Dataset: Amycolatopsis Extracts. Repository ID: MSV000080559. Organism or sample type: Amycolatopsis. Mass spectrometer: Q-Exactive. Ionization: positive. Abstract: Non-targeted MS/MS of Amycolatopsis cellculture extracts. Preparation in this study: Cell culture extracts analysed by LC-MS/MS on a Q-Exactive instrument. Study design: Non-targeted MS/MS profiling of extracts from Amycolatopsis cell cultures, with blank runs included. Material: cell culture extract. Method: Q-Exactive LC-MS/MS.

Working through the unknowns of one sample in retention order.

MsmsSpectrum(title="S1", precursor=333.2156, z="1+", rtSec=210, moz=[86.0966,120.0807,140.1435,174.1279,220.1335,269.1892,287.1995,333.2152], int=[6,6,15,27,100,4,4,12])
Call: By mass alone: 174.1279 C12H16N+, 140.1435 C9H18N+, 120.0807 C8H10N+, 86.0966 C5H12N+. No formula scored well. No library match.

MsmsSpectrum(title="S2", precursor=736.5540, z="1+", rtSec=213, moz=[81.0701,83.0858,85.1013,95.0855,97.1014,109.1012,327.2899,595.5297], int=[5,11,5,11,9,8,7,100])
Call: By mass alone: 109.1012 C8H13+, 97.1014 C7H13+, 95.0855 C7H11+, 85.1013 C6H13+, 83.0858 C6H11+, 81.0701 C6H9+. No formula scored well. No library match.

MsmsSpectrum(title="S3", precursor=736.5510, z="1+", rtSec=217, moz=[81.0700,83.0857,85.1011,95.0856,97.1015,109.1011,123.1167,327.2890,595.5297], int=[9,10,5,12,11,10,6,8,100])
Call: Ranked ion formulas (unconfirmed): C46H74NO6+ 0.64; C39H79NO9P+ 0.35. Top candidate: [M+NH4]+ of C46H70O6. Assuming C46H74NO6+: peaks explained: 327.2890 C20H39O3+, 123.1167 C9H15+, 109.1011 C8H13+, 97.1015 C7H13+, 95.0856 C7H11+, 85.1011 C6H13+, 83.0857 C6H11+, 81.0700 C6H9+. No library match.

MsmsSpectrum(title="S4", precursor=505.3397, z="1+", rtSec=217, moz=[86.0965,120.0808,166.0864,199.1805,227.1755,279.1700,340.2598], int=[100,11,10,44,40,36,5], ion=["C5H12N+","C8H10N+","C9H12NO2+","C11H23N2O+","C12H23N2O2+","C15H23N2O3+","C18H34N3O3+"])
Call: [M+H]+ of C27H44N4O5; a weak lead is CC(C)CC(N)C(=O)NC(CC(C)C)C(=O)NC(CC(C)C)C(=O)NC(Cc1ccccc1)C(=O)O or something close to it. Likely class: Polypeptides.
Candidates for C27H44N4O5 [M+H]+, with the chance of each: 0.16 CC(C)CC(N)C(=O)NC(CC(C)C)C(=O)NC(CC(C)C)C(=O)NC(Cc1ccccc1)C(=O)O; 0.06 CCC(C)C(N)C(=O)NC(C(=O)NC(C(=O)NC(Cc1ccccc1)C(=O)O)C(C)CC)C(C)CC; 0.78 none of these

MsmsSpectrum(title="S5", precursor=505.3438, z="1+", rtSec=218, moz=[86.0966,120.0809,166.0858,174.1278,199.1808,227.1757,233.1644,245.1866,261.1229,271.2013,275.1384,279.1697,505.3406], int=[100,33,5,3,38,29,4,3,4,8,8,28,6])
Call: By mass alone: 120.0809 C8H10N+, 86.0966 C5H12N+. Ranked ion formulas (unconfirmed): C32H45N2O3+ 0.20. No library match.

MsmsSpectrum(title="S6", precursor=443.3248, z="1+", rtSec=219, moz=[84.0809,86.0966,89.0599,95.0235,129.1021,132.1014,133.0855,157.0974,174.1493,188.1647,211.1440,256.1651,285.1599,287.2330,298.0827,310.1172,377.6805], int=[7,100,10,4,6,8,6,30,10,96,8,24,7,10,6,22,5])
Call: By mass alone: 174.1493 C9H20NO2+, 157.0974 C7H13N2O2+, 89.0599 C4H9O2+, 86.0966 C5H12N+, 84.0809 C5H10N+. No formula scored well. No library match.

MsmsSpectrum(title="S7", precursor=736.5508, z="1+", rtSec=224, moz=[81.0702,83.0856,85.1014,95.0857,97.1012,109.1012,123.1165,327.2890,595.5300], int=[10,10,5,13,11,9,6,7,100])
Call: Mass differences fit C2H8NO4P to 595.5300. Ranked ion formulas (unconfirmed): C39H79NO9P+ 0.57; C46H74NO6+ 0.41. Top candidate: [M+H]+ of C39H78NO9P. Assuming C39H79NO9P+: assigned ions: 595.5300 C37H71O5+, 327.2890 C20H39O3+, 123.1165 C9H15+, 109.1012 C8H13+, 97.1012 C7H13+, 95.0857 C7H11+, 85.1014 C6H13+, 83.0856 C6H11+, 81.0702 C6H9+. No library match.

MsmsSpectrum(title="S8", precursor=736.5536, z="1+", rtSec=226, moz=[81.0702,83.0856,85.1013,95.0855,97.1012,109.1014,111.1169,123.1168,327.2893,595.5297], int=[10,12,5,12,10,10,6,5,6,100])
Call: By mass alone: 111.1169 C8H15+, 109.1014 C8H13+, 97.1012 C7H13+, 95.0855 C7H11+, 83.0856 C6H11+, 81.0702 C6H9+. Ranked ion formulas (unconfirmed): C46H74NO6+ 0.10. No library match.

MsmsSpectrum(title="S9", precursor=432.2877, z="1+", rtSec=227, moz=[86.0965,126.1278,140.1434,239.2119,267.2065,319.2005,432.2854], int=[7,87,91,100,35,7,7], ion=["C5H12N+","C8H16N+","C9H18N+","C14H27N2O+","C15H27N2O2+","C18H27N2O3+","precursor"])
Call: Likely formula C24H37N3O4 ([M+H]+, ion C24H38N3O4+). Likely class: Carboxylic acids and derivatives.
Candidates for C24H37N3O4 [M+H]+, with the chance of each: 0.11 CC(C)CC1NC(C(C)C)N(C(C(=O)NC(Cc2ccccc2)C(=O)O)C(C)C)C1=O (in silico); 0.89 none of these

MsmsSpectrum(title="S10", precursor=226.1807, z="1+", rtSec=227, moz=[81.0700,83.0858,84.9597,95.0856,97.1014,107.0858,121.1017,124.0757,143.9969,161.9698,162.0078,163.1482,180.1747,181.1598,185.1016,194.1056,209.1537,226.1806], int=[38,18,23,22,11,8,11,7,22,10,45,18,50,7,23,7,9,100], ion=["C6H9+","C6H11+","","C7H11+","C7H13+","C8H11+","C9H13+","C7H10NO+","","","","C12H19+ loss of CH5NO2","C12H22N+ loss of CH2O2","C12H21O+ loss of CH3NO","","","C13H21O2+ loss of NH3","precursor"])
Call: Ion formula probably C13H24NO2+.

MsmsSpectrum(title="S11", precursor=398.3016, z="1+", rtSec=228, moz=[84.0803,86.0966,126.1279,131.1072,140.1436,183.1489,188.1642,211.1440,239.2124,253.2271,267.2067,271.1652,285.2171,398.3020], int=[3,18,63,3,100,20,13,11,79,11,29,3,60,14], ion=["","C5H12N+","C8H16N+","","C9H18N+","C10H19N2O+","C10H22NO2+","C11H19N2O2+","C14H27N2O+","C15H29N2O+","C15H27N2O2+","","C15H29N2O3+","precursor"])
Call: Ion formula probably C21H40N3O4+.

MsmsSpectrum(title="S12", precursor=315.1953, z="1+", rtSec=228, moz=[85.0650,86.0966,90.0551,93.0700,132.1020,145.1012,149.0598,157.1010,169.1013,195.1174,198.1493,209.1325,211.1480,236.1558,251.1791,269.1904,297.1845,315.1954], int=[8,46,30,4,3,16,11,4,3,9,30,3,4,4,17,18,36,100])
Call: Mass differences fit H2O to 297.1845, CH2O2 to 269.1904, CH2O2 + H2O to 251.1791. By mass alone: 169.1013 C13H13+, 157.1010 C12H13+, 145.1012 C11H13+, 93.0700 C7H9+, 90.0551 C3H8NO2+, 86.0966 C5H12N+, 85.0650 C5H9O+. No formula scored well. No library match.

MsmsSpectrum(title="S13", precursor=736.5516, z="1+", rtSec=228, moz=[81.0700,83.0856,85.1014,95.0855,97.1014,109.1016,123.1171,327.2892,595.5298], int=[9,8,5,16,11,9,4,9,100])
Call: Ranked ion formulas (unconfirmed): C46H74NO6+ 0.62. Top candidate: [M+NH4]+ of C46H70O6. Assuming C46H74NO6+: peaks explained: 327.2892 C20H39O3+, 123.1171 C9H15+, 109.1016 C8H13+, 97.1014 C7H13+, 95.0855 C7H11+, 85.1014 C6H13+, 83.0856 C6H11+, 81.0700 C6H9+. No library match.

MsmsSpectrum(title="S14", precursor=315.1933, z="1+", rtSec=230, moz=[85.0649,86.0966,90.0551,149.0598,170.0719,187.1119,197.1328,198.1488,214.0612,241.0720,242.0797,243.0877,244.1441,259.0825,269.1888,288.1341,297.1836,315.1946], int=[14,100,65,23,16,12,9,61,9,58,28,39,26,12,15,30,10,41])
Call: Mass differences fit H2O to 297.1836, CH2O2 to 269.1888. By mass alone: 90.0551 C3H8NO2+, 86.0966 C5H12N+, 85.0649 C5H9O+. No formula scored well. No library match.

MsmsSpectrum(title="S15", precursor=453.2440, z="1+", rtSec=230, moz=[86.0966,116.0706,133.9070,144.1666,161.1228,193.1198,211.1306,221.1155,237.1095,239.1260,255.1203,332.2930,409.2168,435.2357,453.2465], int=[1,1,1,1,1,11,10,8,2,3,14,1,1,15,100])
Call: By mass alone: 116.0706 C5H10NO2+, 86.0966 C5H12N+. No formula scored well. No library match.

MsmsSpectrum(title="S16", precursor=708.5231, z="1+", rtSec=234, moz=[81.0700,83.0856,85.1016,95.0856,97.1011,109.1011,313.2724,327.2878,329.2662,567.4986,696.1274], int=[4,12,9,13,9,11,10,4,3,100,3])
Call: By mass alone: 109.1011 C8H13+, 97.1011 C7H13+, 95.0856 C7H11+, 85.1016 C6H13+, 83.0856 C6H11+. No formula scored well. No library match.

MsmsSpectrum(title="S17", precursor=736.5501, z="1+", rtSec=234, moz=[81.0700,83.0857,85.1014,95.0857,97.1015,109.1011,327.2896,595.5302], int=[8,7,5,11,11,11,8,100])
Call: Mass differences fit C2H8NO4P to 595.5302. Ranked ion formulas (unconfirmed): C39H79NO9P+ 0.72; C46H74NO6+ 0.27. Top candidate: [M+H]+ of C39H78NO9P. Assuming C39H79NO9P+: assigned ions: 595.5302 C37H71O5+, 327.2896 C20H39O3+, 109.1011 C8H13+, 97.1015 C7H13+, 95.0857 C7H11+, 85.1014 C6H13+, 83.0857 C6H11+, 81.0700 C6H9+. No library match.

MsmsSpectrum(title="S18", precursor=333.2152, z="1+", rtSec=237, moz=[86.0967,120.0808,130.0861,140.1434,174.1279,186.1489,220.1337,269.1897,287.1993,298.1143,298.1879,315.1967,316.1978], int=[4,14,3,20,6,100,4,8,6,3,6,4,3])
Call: By mass alone: 140.1434 C9H18N+, 120.0808 C8H10N+. No formula scored well. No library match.

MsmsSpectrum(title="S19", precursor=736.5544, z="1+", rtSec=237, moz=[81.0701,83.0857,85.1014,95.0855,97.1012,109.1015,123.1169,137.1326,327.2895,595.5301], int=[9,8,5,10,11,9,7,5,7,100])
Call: By mass alone: 123.1169 C9H15+, 109.1015 C8H13+, 97.1012 C7H13+, 95.0855 C7H11+, 85.1014 C6H13+, 83.0857 C6H11+, 81.0701 C6H9+. Ranked ion formulas (unconfirmed): C46H74NO6+ 0.08. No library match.

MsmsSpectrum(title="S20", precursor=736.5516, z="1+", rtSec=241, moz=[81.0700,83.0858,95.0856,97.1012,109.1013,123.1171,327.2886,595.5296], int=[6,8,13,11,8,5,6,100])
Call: Ranked ion formulas (unconfirmed): C46H74NO6+ 0.53; C39H79NO9P+ 0.19. Top candidate: [M+NH4]+ of C46H70O6. Assuming C46H74NO6+: main product ions: 327.2886 C20H39O3+, 123.1171 C9H15+, 109.1013 C8H13+, 97.1012 C7H13+, 95.0856 C7H11+, 83.0858 C6H11+, 81.0700 C6H9+. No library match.

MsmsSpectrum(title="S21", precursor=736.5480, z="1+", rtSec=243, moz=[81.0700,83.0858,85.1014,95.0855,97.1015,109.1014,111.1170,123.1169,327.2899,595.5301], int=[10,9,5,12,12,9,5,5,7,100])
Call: Mass differences fit C2H8NO4P to 595.5301. Ranked ion formulas (unconfirmed): C39H79NO9P+ 0.84. Top candidate: [M+H]+ of C39H78NO9P. Assuming C39H79NO9P+: assigned ions: 595.5301 C37H71O5+, 327.2899 C20H39O3+, 123.1169 C9H15+, 111.1170 C8H15+, 109.1014 C8H13+, 97.1015 C7H13+, 95.0855 C7H11+, 85.1014 C6H13+, 83.0858 C6H11+, 81.0700 C6H9+. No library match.

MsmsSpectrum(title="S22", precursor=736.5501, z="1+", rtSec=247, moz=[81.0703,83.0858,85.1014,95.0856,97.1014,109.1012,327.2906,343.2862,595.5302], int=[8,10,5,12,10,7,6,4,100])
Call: Mass differences fit C2H8NO4P to 595.5302. Ranked ion formulas (unconfirmed): C39H79NO9P+ 0.66; C46H74NO6+ 0.28. Top candidate: [M+H]+ of C39H78NO9P. Assuming C39H79NO9P+: fragments: 595.5302 C37H71O5+, 327.2906 C20H39O3+, 109.1012 C8H13+, 97.1014 C7H13+, 95.0856 C7H11+, 85.1014 C6H13+, 83.0858 C6H11+, 81.0703 C6H9+. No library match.

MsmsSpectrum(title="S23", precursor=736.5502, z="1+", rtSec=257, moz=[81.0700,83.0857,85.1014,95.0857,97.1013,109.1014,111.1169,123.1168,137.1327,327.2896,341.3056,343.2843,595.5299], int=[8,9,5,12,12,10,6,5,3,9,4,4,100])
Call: Mass differences fit C2H8NO4P to 595.5299. Ranked ion formulas (unconfirmed): C39H79NO9P+ 0.66; C46H74NO6+ 0.33. Top candidate: [M+H]+ of C39H78NO9P. Assuming C39H79NO9P+: assigned ions: 595.5299 C37H71O5+, 327.2896 C20H39O3+, 123.1168 C9H15+, 111.1169 C8H15+, 109.1014 C8H13+, 97.1013 C7H13+, 95.0857 C7H11+, 85.1014 C6H13+, 83.0857 C6H11+, 81.0700 C6H9+. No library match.

MsmsSpectrum(title="S24", precursor=722.5353, z="1+", rtSec=259, moz=[81.0701,83.0857,85.1015,95.0857,97.1013,109.1011,123.1165,129.1022,327.2901,581.5146], int=[9,10,3,12,11,9,4,4,4,100], ion=["C6H9+","C6H11+","","C7H11+","C7H13+","C8H13+","","","C20H39O3+","C36H69O5+"])
Call: Ion formula probably C38H77NO9P+.

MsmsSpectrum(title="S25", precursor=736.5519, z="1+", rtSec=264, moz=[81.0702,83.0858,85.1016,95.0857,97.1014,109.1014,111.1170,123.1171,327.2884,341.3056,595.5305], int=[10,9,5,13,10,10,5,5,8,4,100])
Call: Ranked ion formulas (unconfirmed): C46H74NO6+ 0.67; C39H79NO9P+ 0.19. Top candidate: [M+NH4]+ of C46H70O6. Assuming C46H74NO6+: peaks explained: 327.2884 C20H39O3+, 123.1171 C9H15+, 111.1170 C8H15+, 109.1014 C8H13+, 97.1014 C7H13+, 95.0857 C7H11+, 85.1016 C6H13+, 83.0858 C6H11+, 81.0702 C6H9+. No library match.
